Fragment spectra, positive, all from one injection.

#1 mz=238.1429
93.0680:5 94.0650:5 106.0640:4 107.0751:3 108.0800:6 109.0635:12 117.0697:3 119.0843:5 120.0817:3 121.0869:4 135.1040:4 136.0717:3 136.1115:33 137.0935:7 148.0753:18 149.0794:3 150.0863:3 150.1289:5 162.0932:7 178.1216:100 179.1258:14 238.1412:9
Likely formula C13H19NO3 ([M+H]+, ion C13H20NO3+). Retention time: 5.0 min.
Peak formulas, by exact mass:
238.1412 precursor
178.1216 C11H16NO+ (loss of C2H4O2)
162.0932 C10H12NO+ (loss of C3H8O2)
150.1289 C10H16N+ (loss of C3H4O3)
148.0753 C9H10NO+ (loss of C4H10O2)
136.1115 C9H14N+ (loss of C4H6O3)
119.0843 C9H11+ (loss of C4H9NO3)
109.0635 C7H9O+ (loss of C6H11NO2)
108.0800 C7H10N+ (loss of C6H10O3)
94.0650 C6H8N+ (loss of C7H12O3)
93.0680 C7H9+ (loss of C6H11NO3)

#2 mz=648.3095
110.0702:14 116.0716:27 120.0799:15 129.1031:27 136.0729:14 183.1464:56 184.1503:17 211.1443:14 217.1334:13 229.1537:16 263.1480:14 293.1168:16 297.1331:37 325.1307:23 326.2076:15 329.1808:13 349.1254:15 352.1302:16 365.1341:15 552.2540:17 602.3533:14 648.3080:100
Likely formula C31H43N7O7 ([M+Na]+, ion C31H43N7NaO7+). This ion alone may not settle the call. Retention time: 5.0 min.
Peak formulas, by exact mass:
648.3080 precursor
183.1464 C8H20N2NaO+
129.1031 C6H13N2O+
116.0716 C5H10NO2+

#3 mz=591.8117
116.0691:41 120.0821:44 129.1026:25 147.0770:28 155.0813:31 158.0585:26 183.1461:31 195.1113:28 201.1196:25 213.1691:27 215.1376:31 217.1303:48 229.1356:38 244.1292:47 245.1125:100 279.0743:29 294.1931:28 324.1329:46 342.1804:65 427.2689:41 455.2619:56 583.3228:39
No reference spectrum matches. Formula: undetermined. Low-mass fragments fit 116.0691 C5H10NO2+. Retention time: 5.0 min.

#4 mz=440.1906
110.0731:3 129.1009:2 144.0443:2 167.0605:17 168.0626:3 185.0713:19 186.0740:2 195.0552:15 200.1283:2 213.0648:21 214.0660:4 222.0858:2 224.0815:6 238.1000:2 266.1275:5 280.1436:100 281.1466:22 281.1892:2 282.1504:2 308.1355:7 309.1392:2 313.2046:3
Likely formula C22H25N5O5 ([M+H]+, ion C22H26N5O5+). Retention time: 5.1 min.
Ranked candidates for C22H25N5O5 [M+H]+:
CC(C)CC(NC(=O)c1cc2c(cn1)[nH]c1ccccc12)C(=O)NC(CC(N)=O)C(=O)O (in silico): 0.18
other: 0.82
Peak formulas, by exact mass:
308.1355 C13H18N5O4+ (loss of C9H8O)
224.0815 C13H10N3O+
213.0648 C12H9N2O2+
195.0552 C12H7N2O+
185.0713 C11H9N2O+
167.0605 C11H7N2+

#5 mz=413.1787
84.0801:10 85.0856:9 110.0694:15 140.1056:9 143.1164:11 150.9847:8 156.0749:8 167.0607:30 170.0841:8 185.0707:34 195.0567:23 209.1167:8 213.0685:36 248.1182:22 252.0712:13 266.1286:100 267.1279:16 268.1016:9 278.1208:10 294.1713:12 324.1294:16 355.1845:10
[M+H]+ of C21H24N4O5; a weak lead is CC(C)C(NC(=O)c1cc2c(cn1)[nH]c1ccccc12)C(=O)NC(C(=O)O)C(C)O or something close to it. A better scan would help confirm this. Retention time: 5.1 min.
Ranked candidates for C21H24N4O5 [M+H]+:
CC(C)C(NC(=O)c1cc2c(cn1)[nH]c1ccccc12)C(=O)NC(C(=O)O)C(C)O: 0.66
other: 0.34
Peak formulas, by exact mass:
278.1208 C18H16NO2+ (loss of C3H9N3O3)
266.1286 C16H16N3O+ (loss of C5H9NO4)
248.1182 C16H14N3+ (loss of C5H11NO5)
209.1167 C12H17O3+
195.0567 C12H7N2O+
185.0707 C11H9N2O+
167.0607 C11H7N2+
143.1164 C7H15N2O+
84.0801 C5H10N+

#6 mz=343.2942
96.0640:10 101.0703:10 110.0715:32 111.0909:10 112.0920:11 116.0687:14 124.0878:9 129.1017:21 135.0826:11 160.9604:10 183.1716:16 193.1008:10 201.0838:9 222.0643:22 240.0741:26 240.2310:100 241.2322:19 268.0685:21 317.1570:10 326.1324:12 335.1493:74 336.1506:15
Tentative composition C19H39N2O3+. Some main peaks are unassigned, so the spectrum may be mixed. Retention time: 5.3 min.

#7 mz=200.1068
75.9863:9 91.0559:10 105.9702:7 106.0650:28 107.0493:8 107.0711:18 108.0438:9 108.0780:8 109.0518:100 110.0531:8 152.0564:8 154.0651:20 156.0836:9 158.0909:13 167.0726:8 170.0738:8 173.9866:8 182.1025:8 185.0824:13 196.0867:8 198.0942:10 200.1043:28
Likely formula C13H13NO ([M+H]+, ion C13H14NO+). Retention time: 5.3 min.
Ranked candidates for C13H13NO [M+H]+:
3-(4-methylanilino)phenol, Cc1ccc(Nc2cccc(O)c2)cc1: 0.20
p-(p-Toluidino)phenol, Cc1ccc(Nc2ccc(O)cc2)cc1: 0.08
4-(2-methylanilino)phenol, Cc1ccccc1Nc1ccc(O)cc1: 0.07
3-(3-methylanilino)phenol, Cc1cccc(Nc2cccc(O)c2)c1: 0.03
other: 0.62
Peak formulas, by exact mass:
154.0651 C11H8N+ (loss of C2H6O)
108.0438 C6H6NO+ (loss of C7H8)
107.0493 C7H7O+ (loss of C6H7N)
106.0650 C7H8N+ (loss of C6H6O)
91.0559 C7H7+ (loss of C6H7NO)

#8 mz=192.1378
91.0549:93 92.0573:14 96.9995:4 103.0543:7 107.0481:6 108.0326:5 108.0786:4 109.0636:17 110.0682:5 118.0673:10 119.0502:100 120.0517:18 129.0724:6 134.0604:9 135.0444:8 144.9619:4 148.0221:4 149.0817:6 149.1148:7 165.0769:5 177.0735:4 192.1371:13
The ion is C12H18NO+. A better scan would help confirm this. Retention time: 5.3 min.
Peak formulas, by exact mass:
192.1371 precursor
134.0604 C8H8NO+ (loss of C4H10)
119.0502 C8H7O+ (loss of C4H11N)
109.0636 C7H9O+ (loss of C5H9N)
107.0481 C7H7O+ (loss of C5H11N)
103.0543 C8H7+ (loss of C4H11NO)
91.0549 C7H7+ (loss of C5H11NO)

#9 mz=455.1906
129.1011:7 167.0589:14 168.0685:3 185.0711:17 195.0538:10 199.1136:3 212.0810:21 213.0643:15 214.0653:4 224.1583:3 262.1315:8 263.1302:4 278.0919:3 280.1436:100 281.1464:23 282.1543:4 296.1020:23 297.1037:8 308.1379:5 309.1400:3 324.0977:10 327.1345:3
Tentative composition C23H27N4O6+. Retention time: 5.3 min.
Peak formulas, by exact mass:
324.0977 C17H14N3O4+ (loss of C6H13NO2)
308.1379 C18H18N3O2+ (loss of C5H9NO4)
296.1020 C16H14N3O3+ (loss of C7H13NO3)
280.1436 C17H18N3O+ (loss of C6H9NO5)
212.0810 C12H10N3O+
195.0538 C12H7N2O+
185.0711 C11H9N2O+
167.0589 C11H7N2+
129.1011 C6H13N2O+

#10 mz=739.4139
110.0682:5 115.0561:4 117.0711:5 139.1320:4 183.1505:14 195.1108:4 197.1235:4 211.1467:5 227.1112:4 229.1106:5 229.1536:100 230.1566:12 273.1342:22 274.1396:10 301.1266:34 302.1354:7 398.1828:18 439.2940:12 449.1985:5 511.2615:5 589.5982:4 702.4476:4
Tentative composition C37H55N8O8+. Retention time: 5.4 min.
Peak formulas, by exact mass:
229.1106 C12H13N4O+
183.1505 C10H19N2O+
117.0711 C9H9+
115.0561 C9H7+

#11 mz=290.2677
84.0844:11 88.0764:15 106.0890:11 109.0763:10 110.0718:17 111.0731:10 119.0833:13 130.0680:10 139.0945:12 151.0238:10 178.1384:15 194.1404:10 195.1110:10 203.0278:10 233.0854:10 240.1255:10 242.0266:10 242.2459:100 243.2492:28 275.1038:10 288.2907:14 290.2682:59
Tentative composition C16H36NO3+. A better scan would help confirm this. Retention time: 5.4 min.

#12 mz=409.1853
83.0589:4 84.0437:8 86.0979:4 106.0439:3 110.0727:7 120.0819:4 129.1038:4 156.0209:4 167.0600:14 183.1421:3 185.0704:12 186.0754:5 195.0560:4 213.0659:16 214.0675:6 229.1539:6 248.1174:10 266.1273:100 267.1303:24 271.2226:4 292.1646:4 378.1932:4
[M+H]+ of C22H24N4O4; a weak lead is CC(C)C(NC(=O)c1cc2c(cn1)[nH]c1ccccc12)C(=O)N1CCCC1C(=O)O or something close to it. Retention time: 5.5 min.
Ranked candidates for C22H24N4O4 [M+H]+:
CC(C)C(NC(=O)c1cc2c(cn1)[nH]c1ccccc12)C(=O)N1CCCC1C(=O)O: 0.57
other: 0.43
Peak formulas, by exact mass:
266.1273 C16H16N3O+ (loss of C6H9NO3)
248.1174 C16H14N3+ (loss of C6H11NO4)
213.0659 C12H9N2O2+ (loss of C10H16N2O2)
195.0560 C12H7N2O+
185.0704 C11H9N2O+
167.0600 C11H7N2+
129.1038 C6H13N2O+
120.0819 C8H10N+
84.0437 C4H6NO+

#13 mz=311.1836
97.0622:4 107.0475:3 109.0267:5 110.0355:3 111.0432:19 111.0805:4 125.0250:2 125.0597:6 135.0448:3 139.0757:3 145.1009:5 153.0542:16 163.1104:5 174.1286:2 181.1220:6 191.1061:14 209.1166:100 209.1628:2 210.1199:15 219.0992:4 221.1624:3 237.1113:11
Likely formula C17H26O5 ([M+H]+, ion C17H27O5+). Retention time: 5.5 min.
Peak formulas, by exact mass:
237.1113 C13H17O4+ (loss of C4H10O)
209.1166 C12H17O3+ (loss of C5H10O2)
191.1061 C12H15O2+ (loss of C5H12O3)
181.1220 C11H17O2+ (loss of C6H10O3)
163.1104 C11H15O+ (loss of C6H12O4)
153.0542 C8H9O3+ (loss of C9H18O2)
145.1009 C11H13+ (loss of C6H14O5)
125.0597 C7H9O2+ (loss of C10H18O3)
111.0432 C6H7O2+
109.0267 C6H5O2+

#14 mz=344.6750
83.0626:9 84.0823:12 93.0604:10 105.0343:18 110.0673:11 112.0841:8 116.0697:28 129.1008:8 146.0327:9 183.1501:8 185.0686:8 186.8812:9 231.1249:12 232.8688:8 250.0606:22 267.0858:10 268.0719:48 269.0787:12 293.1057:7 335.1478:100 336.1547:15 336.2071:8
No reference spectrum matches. Formula: undetermined. Low-mass fragments fit 116.0697 C5H10NO2+, 84.0823 C5H10N+. Retention time: 5.6 min.

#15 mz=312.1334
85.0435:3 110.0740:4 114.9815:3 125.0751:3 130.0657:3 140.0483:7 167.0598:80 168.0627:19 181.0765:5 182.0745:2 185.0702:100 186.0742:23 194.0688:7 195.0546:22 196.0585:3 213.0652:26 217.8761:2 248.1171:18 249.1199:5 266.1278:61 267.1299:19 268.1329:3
Tentatively CC(C)C(NC(=O)c1cc2c(cn1)[nH]c1ccccc12)C(=O)O (C17H17N3O3, [M+H]+). Retention time: 5.6 min.
Ranked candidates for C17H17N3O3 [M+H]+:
CC(C)C(NC(=O)c1cc2c(cn1)[nH]c1ccccc12)C(=O)O: 0.57
CC(C)C(NC(=O)c1nccc2c1[nH]c1ccccc12)C(=O)O (in silico): 0.05
other: 0.38
Peak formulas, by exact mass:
266.1278 C16H16N3O+ (loss of CH2O2)
248.1171 C16H14N3+ (loss of CH2O2 + H2O)
213.0652 C12H9N2O2+ (loss of C5H9NO)
195.0546 C12H7N2O+ (loss of C5H11NO2)
185.0702 C11H9N2O+ (loss of C6H9NO2)
181.0765 C12H9N2+ (loss of C5H9NO3)
167.0598 C11H7N2+ (loss of C6H11NO3)
140.0483 C10H6N+ (loss of C7H12N2O3)

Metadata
Source given for the study: environmental samples
Acquired on: maXis
Preparation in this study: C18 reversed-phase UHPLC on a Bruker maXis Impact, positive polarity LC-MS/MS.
Setting: cave
Material: bacterial isolate
Data set: Cave Bacteria Metabolic Profiling
Accession: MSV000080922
